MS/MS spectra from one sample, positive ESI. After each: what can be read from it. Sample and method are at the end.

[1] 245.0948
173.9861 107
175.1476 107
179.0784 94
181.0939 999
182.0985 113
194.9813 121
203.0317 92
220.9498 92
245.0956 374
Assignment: Composition C10H17N2O3S+; not identified further. This scan alone may not settle the call. Some main peaks are unassigned, so the spectrum may be mixed. Elutes at 47 s.

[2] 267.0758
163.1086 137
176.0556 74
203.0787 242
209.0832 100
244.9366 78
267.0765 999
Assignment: [M+Na]+ of C10H16N2O3S; a weak lead is Cyclo(L-Pro-OMet), C[S+]([O-])CCC1NC(=O)C2CCCN2C1=O or something close to it. Class: Carboxylic acids and derivatives. Another ion of the same compound would help confirm this. Elutes at 48 s.
Assigned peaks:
  m/z 267.0765 C10H16N2NaO3S+ precursor
  m/z 203.0787 C9H12N2NaO2+ loss of CH4OS

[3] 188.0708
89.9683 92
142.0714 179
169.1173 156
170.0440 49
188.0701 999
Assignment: Composition C11H10NO2+; not identified further. This scan alone may not settle the call. Elutes at 51 s.

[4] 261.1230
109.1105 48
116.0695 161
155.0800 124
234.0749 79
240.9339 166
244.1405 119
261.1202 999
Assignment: Best ion formula, uncertain: C14H17N2O3+. This scan alone may not settle the call. Elutes at 63 s.

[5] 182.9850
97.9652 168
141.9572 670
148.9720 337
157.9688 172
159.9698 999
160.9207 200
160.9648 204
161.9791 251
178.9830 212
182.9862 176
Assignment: Reads as inorganic or metal-containing ion. This scan alone may not settle the call. Elutes at 85 s.

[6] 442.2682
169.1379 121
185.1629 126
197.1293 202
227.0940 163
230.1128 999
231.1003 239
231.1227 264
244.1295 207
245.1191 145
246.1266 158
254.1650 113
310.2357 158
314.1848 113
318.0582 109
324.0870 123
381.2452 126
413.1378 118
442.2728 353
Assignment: C20H36N5O6+; most likely C20H35N5O6 as [M+H]+. No structure assigned. This scan alone may not settle the call. Elutes at 102 s.
Assigned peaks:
  m/z 381.2452 C19H33N4O4+ loss of CH3NO2
  m/z 314.1848 C18H24N3O2+ loss of C2H12N2O4
  m/z 244.1295 C10H18N3O4+ loss of C10H18N2O2
  m/z 231.1003 C14H15O3+
  m/z 230.1128 C9H16N3O4+
  m/z 197.1293 C10H17N2O2+

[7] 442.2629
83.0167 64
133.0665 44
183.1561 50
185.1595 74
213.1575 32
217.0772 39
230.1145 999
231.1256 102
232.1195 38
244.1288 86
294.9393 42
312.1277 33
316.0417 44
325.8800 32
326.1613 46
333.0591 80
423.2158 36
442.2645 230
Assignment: C20H36N5O6+; most likely C20H35N5O6 as [M+H]+. No structure assigned. This scan alone may not settle the call. Elutes at 105 s.
Assigned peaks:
  m/z 442.2645 C20H36N5O6+ precursor
  m/z 244.1288 C10H18N3O4+ loss of C10H18N2O2
Candidates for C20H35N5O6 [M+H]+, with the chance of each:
  CCC(C)C(N)C(=O)NC(C(=O)N1CCCC1C(=O)NC(CC(N)=O)C(=O)O)C(C)C (in silico) (8%)
  CC(C)CC(N)C(=O)NC(C(=O)N1CCCC1C(=O)NC(CC(N)=O)C(=O)O)C(C)C (in silico) (4%)
  something else (88%)

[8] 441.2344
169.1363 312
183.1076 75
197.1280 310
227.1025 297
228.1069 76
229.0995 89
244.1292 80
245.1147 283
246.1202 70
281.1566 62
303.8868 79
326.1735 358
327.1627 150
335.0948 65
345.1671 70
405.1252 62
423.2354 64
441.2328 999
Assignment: C20H33N4O7+; most likely C20H32N4O7 as [M+H]+. No structure assigned. This scan alone may not settle the call. Elutes at 111 s.
Assigned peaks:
  m/z 441.2328 C20H33N4O7+ precursor
  m/z 327.1627 C14H23N4O5+ loss of C6H10O2
  m/z 244.1292 C10H18N3O4+ loss of C10H15NO3
  m/z 227.1025 C10H15N2O4+
  m/z 197.1280 C10H17N2O2+
  m/z 183.1076 C4H15N4O4+

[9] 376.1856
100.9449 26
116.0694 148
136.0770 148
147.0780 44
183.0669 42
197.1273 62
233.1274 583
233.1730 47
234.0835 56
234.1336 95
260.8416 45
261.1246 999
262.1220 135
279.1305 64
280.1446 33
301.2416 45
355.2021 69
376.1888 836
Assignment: [M+H]+ of C19H25N3O5; probably Pro-Tyr-Pro, O=C(NC(Cc1ccc(O)cc1)C(=O)N1CCCC1C(=O)O)C1CCCN1 or a near isomer. Elutes at 114 s.
Assigned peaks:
  m/z 376.1888 C19H26N3O5+ precursor
  m/z 279.1305 C14H19N2O4+ loss of C5H7NO
  m/z 262.1220 C18H16NO+ loss of CH10N2O4
  m/z 233.1274 C13H17N2O2+ loss of C6H9NO3
  m/z 197.1273 C10H17N2O2+ loss of C9H9NO3
  m/z 116.0694 C5H10NO2+
Candidates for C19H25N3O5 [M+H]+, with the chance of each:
  Pro-Tyr-Pro, O=C(NC(Cc1ccc(O)cc1)C(=O)N1CCCC1C(=O)O)C1CCCN1 (72%)
  something else (28%)

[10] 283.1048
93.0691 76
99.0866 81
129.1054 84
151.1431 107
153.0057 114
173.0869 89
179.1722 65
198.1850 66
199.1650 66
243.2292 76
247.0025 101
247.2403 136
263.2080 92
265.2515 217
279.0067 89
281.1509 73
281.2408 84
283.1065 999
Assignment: Composition C14H16N2NaO3+; not identified further. Another ion of the same compound would help confirm this. Elutes at 117 s.

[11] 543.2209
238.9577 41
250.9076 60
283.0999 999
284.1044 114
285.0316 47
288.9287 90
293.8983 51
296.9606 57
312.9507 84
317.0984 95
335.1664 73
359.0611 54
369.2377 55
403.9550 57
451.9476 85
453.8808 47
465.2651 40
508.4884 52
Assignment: Composition C28H32N4NaO6+; not identified further. This scan alone may not settle the call. Elutes at 118 s.
Candidates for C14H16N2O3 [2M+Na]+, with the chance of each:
  cyclo(tyrosyl-prolyl), O=C1NC(Cc2ccc(O)cc2)C(=O)N2CCCC12 (30%)
  something else (70%)

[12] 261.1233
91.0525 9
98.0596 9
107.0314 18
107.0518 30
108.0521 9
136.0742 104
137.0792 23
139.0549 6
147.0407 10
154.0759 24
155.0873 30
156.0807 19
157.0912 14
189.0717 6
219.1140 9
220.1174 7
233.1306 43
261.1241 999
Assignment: [M+H]+ of C14H16N2O3; a weak lead is cyclo(tyrosyl-prolyl), O=C1NC(Cc2ccc(O)cc2)C(=O)N2CCCC12 or something close to it. Elutes at 121 s.

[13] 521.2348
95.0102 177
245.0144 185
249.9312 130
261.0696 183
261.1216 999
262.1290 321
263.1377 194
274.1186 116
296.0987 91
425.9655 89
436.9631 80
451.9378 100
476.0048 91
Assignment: Composition C28H33N4O6+; not identified further. This scan alone may not settle the call. Elutes at 122 s.
Assigned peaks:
  m/z 263.1377 C14H19N2O3+
  m/z 262.1290 C11H20NO6+
  m/z 261.1216 C14H17N2O3+

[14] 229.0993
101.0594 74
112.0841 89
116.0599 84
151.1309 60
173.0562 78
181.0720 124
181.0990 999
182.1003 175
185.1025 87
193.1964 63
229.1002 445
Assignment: Composition C10H17N2O2S+; not identified further. This scan alone may not settle the call. Elutes at 128 s.

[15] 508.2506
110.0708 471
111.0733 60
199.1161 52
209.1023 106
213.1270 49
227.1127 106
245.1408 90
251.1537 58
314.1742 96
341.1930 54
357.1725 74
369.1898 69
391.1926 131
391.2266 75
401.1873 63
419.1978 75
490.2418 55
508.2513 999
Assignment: Mass differences fit H2O to 490.2418. Formula: undetermined. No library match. Elutes at 128 s.

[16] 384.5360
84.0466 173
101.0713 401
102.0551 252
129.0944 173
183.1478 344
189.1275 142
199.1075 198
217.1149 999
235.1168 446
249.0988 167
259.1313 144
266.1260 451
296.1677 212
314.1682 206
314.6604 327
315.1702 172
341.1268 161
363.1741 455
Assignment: By mass alone: 102.0551 C4H8NO2+, 101.0713 C4H9N2O+. Formula: undetermined. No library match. Elutes at 130 s.

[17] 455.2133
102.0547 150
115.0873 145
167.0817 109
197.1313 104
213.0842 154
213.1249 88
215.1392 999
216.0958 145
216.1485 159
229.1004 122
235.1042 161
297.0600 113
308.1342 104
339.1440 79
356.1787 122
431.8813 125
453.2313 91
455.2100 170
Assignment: Composition C20H31N4O8+; not identified further. This scan alone may not settle the call. Elutes at 132 s.
Assigned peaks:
  m/z 455.2100 C20H31N4O8+ precursor
  m/z 356.1787 C16H26N3O6+ loss of C4H5NO2
  m/z 308.1342 C12H22NO8+ loss of C8H9N3
  m/z 297.0600 C13H13O8+ loss of C7H18N4
  m/z 216.1485 C13H18N3+
  m/z 216.0958 C8H14N3O4+
  m/z 215.1392 C10H19N2O3+
  m/z 197.1313 C15H17+
  m/z 167.0817 C8H11N2O2+
  m/z 115.0873 C5H11N2O+
  m/z 102.0547 C4H8NO2+
Candidates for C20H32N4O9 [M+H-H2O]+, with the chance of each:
  CC(C)C(NC(=O)C1CCCN1C(=O)C(CCC(=O)O)NC(=O)C(N)CCC(=O)O)C(=O)O (in silico) (17%)
  something else (83%)

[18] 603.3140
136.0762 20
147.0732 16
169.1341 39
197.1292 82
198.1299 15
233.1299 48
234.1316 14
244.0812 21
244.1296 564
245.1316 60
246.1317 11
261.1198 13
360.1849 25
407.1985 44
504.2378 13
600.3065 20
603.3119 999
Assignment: [M+H]+ of C29H42N6O8; probably CC(C)C(N)C(=O)N1CCCC1C(=O)NC(Cc1ccc(O)cc1)C(=O)N1CCCC1C(=O)NC(CCC(N)=O)C(=O)O or a near isomer. Class: Polypeptides. Elutes at 134 s.
Assigned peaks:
  m/z 603.3119 C29H43N6O8+ precursor
  m/z 360.1849 C14H26N5O6+
  m/z 197.1292 C10H17N2O2+
  m/z 169.1341 C9H17N2O+
Candidates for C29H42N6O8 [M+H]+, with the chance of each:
  CC(C)C(N)C(=O)N1CCCC1C(=O)NC(Cc1ccc(O)cc1)C(=O)N1CCCC1C(=O)NC(CCC(N)=O)C(=O)O (75%)
  something else (25%)

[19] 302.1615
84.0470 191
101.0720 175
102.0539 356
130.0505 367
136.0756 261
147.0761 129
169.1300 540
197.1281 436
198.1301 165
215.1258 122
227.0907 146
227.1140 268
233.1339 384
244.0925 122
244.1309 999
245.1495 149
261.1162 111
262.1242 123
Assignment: Best ion formula, uncertain: C14H24NO6+. This scan alone may not settle the call. Elutes at 135 s.

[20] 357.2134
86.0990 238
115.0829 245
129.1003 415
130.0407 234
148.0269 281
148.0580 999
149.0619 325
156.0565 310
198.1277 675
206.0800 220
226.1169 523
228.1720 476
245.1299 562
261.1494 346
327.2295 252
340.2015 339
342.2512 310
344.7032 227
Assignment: Composition C16H29N4O5+; not identified further. This scan alone may not settle the call. Elutes at 137 s.
Assigned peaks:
  m/z 245.1299 C14H17N2O2+ loss of C2H12N2O3
  m/z 226.1169 C10H16N3O3+ loss of C6H13NO2
  m/z 198.1277 C14H16N+ loss of C2H13N3O5
  m/z 129.1003 C6H13N2O+

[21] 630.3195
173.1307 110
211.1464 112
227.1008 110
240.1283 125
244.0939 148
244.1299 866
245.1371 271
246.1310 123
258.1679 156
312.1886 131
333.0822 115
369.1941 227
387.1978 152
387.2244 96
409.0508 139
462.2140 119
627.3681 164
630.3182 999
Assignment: Best ion formula, uncertain: C30H44N7O8+. This scan alone may not settle the call. Elutes at 139 s.
Assigned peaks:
  m/z 630.3182 C30H44N7O8+ precursor
  m/z 240.1283 C6H18N5O5+
  m/z 211.1464 C16H19+
  m/z 173.1307 C13H17+
Candidates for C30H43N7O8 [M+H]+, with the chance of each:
  NCCCCC(NC(=O)C1CCC(=O)N1)C(=O)NC(Cc1ccccc1)C(=O)N1CCCC1C(=O)NC(CCC(N)=O)C(=O)O (in silico) (13%)
  something else (87%)

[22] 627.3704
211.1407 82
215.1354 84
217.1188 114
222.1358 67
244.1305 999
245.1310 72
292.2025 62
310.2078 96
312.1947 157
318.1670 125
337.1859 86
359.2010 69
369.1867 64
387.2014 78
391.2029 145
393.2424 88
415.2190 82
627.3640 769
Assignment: [M+H]+ of C29H50N6O9; a weak lead is CCC(C)C(NC(=O)C1CCCN1C(=O)C(N)C(C)C)C(=O)NC(C(=O)N1CCCC1C(=O)NC(C(=O)O)C(C)O)C(C)O or something close to it. This scan alone may not settle the call. Elutes at 142 s.
Assigned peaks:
  m/z 627.3640 C29H51N6O9+ precursor
  m/z 415.2190 C18H31N4O7+
  m/z 312.1947 C20H26NO2+
  m/z 211.1407 C6H19N4O4+
Candidates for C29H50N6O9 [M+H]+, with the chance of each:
  CCC(C)C(NC(=O)C1CCCN1C(=O)C(N)C(C)C)C(=O)NC(C(=O)N1CCCC1C(=O)NC(C(=O)O)C(C)O)C(C)O (14%)
  something else (86%)

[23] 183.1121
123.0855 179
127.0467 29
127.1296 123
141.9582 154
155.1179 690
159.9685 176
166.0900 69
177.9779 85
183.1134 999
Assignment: Best ion formula, uncertain: C9H15N2O2+. Elutes at 144 s.

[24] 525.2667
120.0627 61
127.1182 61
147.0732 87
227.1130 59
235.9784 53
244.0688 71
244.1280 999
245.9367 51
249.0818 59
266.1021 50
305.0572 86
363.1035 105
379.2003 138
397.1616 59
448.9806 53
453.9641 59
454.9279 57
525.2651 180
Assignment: C23H37N6O8+; most likely C23H36N6O8 as [M+H]+. No structure assigned. Class: Polypeptides. This scan alone may not settle the call. Elutes at 144 s.
Assigned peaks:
  m/z 525.2651 C23H37N6O8+ precursor
  m/z 363.1035 C18H19O8+ loss of C5H18N6
  m/z 249.0818 C7H13N4O6+
  m/z 244.1280 C10H18N3O4+

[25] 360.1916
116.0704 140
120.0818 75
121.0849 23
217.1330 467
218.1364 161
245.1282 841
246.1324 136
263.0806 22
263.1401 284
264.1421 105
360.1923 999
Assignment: [M+H]+ of C19H25N3O4; probably Pro-Phe-Pro, O=C(NC(Cc1ccccc1)C(=O)N1CCCC1C(=O)O)C1CCCN1 or a near isomer. Class: Polypeptides. Elutes at 146 s.
Assigned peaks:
  m/z 360.1923 C19H26N3O4+ precursor
  m/z 263.1401 C14H19N2O3+ loss of C5H7NO
  m/z 245.1282 C14H17N2O2+ loss of C5H9NO2
  m/z 217.1330 C13H17N2O+ loss of C6H9NO3
  m/z 120.0818 C8H10N+
  m/z 116.0704 C5H10NO2+
Candidates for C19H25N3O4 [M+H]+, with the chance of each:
  Pro-Phe-Pro, O=C(NC(Cc1ccccc1)C(=O)N1CCCC1C(=O)O)C1CCCN1 (71%)
  Phe-Pro-Pro, NC(Cc1ccccc1)C(=O)N1CCCC1C(=O)N1CCCC1C(=O)O (8%)
  something else (21%)

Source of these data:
Sample origin: Staphylococcus aureus
Mass spectrometer: maXis
Study design: Staphylococcus aureus isolates were obtained from patients with atopic dermatitis, from lesional and nonlesional skin sites. Extracts were analysed by LC-MS/MS to profile the metabolites of the isolates.
Clinical group: atopic dermatitis
Material: bacterial isolate extract
Extract: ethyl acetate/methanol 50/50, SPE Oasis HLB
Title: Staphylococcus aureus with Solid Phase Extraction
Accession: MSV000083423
